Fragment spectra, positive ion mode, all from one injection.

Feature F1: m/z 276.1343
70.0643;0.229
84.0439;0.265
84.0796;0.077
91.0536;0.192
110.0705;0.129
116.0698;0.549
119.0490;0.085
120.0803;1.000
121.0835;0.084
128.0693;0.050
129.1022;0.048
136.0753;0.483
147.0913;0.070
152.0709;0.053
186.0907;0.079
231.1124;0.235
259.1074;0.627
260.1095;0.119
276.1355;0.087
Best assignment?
Losses from the precursor: NH3 to 259.1074, CH3NO to 231.1124. Best ion formula, uncertain: C14H18N3O3+. This scan alone may not settle the call. Estimated probability 0.86. Elutes at 1.2 min.
Possible structures for C14H17N3O3 [M+H]+ (probability): Cyclo(S-Phe-S-Gln), NC(=O)CCC1NC(=O)C(Cc2ccccc2)NC1=O 30%; something else 70%

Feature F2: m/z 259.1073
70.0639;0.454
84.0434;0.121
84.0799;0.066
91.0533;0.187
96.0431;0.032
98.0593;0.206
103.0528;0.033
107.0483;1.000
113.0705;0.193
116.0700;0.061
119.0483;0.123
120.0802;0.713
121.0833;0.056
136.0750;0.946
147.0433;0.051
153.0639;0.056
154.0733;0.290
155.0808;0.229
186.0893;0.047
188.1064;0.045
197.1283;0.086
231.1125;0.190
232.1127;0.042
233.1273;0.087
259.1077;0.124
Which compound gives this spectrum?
Losses from the precursor: CO to 231.1125. Fragment formulas: 136.0750 C8H10NO+, 107.0483 C7H7O+. Ion C14H15N2O3+, likely [M+H]+ of C14H14N2O3; structure open. Likely class: Carboxylic acids and derivatives. Estimated probability 0.71. Elutes at 1.5 min.

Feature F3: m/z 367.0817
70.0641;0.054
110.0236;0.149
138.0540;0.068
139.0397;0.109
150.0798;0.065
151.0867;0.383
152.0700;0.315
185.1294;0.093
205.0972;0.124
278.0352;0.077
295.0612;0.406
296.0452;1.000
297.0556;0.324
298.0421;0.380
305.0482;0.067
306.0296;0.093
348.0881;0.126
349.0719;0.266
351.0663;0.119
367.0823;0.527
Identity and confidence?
Losses from the precursor: H2O to 349.0719. Fragments with one fitting formula: 152.0700 C8H10NO2+, 151.0867 C8H11N2O+, 110.0236 C5H4NO2+. Elutes at 2.6 min.

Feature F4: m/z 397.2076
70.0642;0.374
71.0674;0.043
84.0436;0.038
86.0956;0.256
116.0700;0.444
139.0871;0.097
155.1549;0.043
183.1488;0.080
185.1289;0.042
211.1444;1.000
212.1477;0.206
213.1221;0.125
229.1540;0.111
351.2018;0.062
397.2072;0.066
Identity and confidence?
Main product ions: 211.1444 C11H19N2O2+, 116.0700 C5H10NO2+, 86.0956 C5H12N+, 70.0642 C4H8N+. Best ion formula, uncertain: C18H29N4O6+. Estimated probability 0.65. Elutes at 2.7 min.

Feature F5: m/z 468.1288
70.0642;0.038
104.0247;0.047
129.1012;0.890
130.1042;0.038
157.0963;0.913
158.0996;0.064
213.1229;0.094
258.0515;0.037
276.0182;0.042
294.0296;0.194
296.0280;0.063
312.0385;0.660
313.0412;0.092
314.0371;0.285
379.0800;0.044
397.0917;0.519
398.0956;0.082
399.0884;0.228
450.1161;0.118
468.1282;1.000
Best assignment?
Ion C18H28Cl2N3O7+, likely [M+H]+ of C18H27Cl2N3O7; structure open. Estimated probability 0.88. Elutes at 3.2 min.

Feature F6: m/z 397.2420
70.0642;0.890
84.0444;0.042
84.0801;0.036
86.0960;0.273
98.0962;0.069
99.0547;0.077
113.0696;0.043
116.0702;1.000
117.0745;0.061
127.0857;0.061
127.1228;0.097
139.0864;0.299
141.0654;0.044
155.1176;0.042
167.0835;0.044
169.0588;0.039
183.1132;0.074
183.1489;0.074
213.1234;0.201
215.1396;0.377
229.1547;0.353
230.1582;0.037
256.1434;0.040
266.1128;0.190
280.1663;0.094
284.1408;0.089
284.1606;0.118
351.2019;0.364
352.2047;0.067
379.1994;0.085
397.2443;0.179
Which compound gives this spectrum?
Losses from the precursor: C2H6O to 351.2019. Fragment formulas: 116.0702 C5H10NO2+, 70.0642 C4H8N+. Ion C19H33N4O5+, likely [M+H]+ of C19H32N4O5; structure open. Estimated probability 0.79. Elutes at 3.8 min.

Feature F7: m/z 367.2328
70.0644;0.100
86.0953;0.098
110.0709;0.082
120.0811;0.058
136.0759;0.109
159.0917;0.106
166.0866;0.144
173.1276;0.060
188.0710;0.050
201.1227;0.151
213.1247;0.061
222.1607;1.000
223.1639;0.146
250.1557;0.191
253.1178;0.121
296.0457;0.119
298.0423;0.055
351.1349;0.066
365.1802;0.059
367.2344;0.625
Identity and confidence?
Assigned ions: 253.1178 C12H17N2O4+, 201.1227 C9H17N2O3+, 166.0866 C9H12NO2+, 159.0917 C10H11N2+, 136.0759 C8H10NO+, 70.0644 C4H8N+. Ion C18H31N4O4+, likely [M+H]+ of C18H30N4O4; structure open. Estimated probability 0.85. Elutes at 3.8 min.

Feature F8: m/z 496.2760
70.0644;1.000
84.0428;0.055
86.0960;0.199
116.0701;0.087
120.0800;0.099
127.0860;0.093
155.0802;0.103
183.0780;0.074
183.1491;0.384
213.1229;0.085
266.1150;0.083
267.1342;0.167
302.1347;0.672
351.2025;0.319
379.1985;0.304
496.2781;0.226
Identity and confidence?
Peaks explained: 351.2025 C17H27N4O4+, 302.1347 C12H20N3O6+, 183.1491 C10H19N2O+, 70.0644 C4H8N+. Ion C23H38N5O7+, likely [M+H]+ of C23H37N5O7; structure open. Estimated probability 0.87. Elutes at 4.1 min.
Possible structures for C23H37N5O7 [M+H]+ (probability): CCC(C)C(NC(=O)C1CCCN1C(=O)CNC(=O)C1CCC(=O)N1)C(=O)NC(C(=O)O)C(C)C (in silico) 8%; CC(C)CC(NC(=O)C1CCCN1C(=O)CNC(=O)C1CCC(=O)N1)C(=O)NC(C(=O)O)C(C)C (in silico) 6%; something else 86%

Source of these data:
Organism or sample type: Burkholderia thailandensis
Instrument: impact II
Material: bacterial culture extract
Extract: ethyl acetate (100%)
Repository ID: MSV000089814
